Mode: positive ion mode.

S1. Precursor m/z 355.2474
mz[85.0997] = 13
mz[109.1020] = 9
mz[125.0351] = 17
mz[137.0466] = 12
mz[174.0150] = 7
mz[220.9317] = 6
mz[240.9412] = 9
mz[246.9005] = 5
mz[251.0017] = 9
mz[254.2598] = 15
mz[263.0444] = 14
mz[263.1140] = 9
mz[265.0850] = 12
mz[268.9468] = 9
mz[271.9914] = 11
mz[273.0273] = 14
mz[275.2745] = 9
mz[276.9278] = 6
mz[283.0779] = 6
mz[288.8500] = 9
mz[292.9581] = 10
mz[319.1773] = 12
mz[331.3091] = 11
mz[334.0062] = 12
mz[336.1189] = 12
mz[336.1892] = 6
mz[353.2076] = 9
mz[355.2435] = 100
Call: Tentative composition C18H36NaO5+. Another ion of the same compound would help confirm this. Elutes at 3.2 min.

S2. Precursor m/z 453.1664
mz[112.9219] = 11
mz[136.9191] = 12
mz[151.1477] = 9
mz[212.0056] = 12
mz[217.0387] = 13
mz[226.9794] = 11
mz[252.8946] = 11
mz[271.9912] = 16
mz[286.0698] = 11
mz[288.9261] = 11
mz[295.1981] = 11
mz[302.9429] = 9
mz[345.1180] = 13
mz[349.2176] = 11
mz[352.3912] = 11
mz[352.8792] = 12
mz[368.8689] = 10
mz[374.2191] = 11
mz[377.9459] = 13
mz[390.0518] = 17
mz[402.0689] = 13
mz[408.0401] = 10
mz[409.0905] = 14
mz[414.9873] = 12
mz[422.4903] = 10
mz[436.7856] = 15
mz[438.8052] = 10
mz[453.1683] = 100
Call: Tentative composition C24H30KO6+. Another ion of the same compound would help confirm this. Some main peaks are unassigned, so the spectrum may be mixed. Elutes at 3.7 min.

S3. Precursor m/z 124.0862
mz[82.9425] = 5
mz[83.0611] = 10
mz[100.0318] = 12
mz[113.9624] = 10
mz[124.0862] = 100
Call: Tentative composition C6H10N3+. A better scan would help confirm this. Elutes at 4.0 min.

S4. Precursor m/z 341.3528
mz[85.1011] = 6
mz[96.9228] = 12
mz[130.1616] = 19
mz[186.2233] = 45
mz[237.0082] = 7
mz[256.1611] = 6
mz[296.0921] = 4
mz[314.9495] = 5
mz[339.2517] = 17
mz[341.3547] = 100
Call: C21H45N2O+; most likely C21H44N2O as [M+H]+. No structure assigned. Elutes at 8.5 min.

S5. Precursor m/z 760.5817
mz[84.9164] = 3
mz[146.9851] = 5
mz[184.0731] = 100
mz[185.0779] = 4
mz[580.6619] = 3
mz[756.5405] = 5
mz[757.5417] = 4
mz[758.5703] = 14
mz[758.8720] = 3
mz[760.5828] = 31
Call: C42H83NO8P+; most likely C42H82NO8P as [M+H]+. No structure assigned. A better scan would help confirm this. Estimated probability 0.89. Elutes at 9.2 min.
Peak assignments: 146.9851: C4H4O4P+; 184.0731: C5H15NO4P+; 760.5828: precursor

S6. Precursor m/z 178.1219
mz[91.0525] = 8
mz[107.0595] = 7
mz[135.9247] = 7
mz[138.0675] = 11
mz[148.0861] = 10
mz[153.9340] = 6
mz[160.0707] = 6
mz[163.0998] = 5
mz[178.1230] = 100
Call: The ion is C11H16NO+. A better scan would help confirm this. Elutes at 12.2 min.

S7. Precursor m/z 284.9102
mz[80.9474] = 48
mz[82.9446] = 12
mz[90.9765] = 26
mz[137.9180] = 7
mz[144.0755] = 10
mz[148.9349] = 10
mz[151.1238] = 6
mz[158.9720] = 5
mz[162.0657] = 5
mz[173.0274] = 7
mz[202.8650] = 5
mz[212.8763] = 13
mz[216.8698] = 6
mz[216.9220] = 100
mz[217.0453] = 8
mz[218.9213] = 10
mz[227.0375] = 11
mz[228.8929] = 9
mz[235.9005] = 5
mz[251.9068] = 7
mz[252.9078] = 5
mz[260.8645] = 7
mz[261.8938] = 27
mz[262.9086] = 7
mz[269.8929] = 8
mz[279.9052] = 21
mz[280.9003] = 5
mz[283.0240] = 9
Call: No confident formula. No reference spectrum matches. Elutes at 14.0 min.

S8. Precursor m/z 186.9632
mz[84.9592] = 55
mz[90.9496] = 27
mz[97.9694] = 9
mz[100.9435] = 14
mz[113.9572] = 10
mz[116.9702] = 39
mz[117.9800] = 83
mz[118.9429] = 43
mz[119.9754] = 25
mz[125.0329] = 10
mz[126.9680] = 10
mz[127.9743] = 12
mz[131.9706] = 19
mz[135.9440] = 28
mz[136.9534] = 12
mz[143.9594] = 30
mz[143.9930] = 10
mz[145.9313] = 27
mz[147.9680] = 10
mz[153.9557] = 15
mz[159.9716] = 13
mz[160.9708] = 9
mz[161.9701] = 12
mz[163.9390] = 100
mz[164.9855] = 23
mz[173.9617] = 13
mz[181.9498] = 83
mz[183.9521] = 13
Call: Likely inorganic or metal-containing ion. Estimated probability 0.80. Elutes at 15.0 min.

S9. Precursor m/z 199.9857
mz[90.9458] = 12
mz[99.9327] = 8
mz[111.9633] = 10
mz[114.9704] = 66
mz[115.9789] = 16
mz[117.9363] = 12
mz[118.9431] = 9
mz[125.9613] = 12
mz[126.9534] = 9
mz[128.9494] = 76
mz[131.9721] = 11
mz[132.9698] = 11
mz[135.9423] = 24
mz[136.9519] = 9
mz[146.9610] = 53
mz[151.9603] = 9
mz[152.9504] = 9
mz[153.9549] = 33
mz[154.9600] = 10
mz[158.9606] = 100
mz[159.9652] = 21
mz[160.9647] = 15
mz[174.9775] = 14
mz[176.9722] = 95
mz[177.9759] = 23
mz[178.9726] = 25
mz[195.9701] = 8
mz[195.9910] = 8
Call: Likely inorganic or metal-containing ion. Estimated probability 0.80. Elutes at 15.0 min.

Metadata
Organism: Mus musculus
MS platform: Bruker impact HD (Q-TOF)
Study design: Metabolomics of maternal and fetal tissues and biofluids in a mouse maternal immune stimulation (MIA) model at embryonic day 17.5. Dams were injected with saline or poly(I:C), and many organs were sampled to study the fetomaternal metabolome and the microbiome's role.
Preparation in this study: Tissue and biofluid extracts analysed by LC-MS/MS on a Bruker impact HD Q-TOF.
Time: embryonic day 17.5
Project: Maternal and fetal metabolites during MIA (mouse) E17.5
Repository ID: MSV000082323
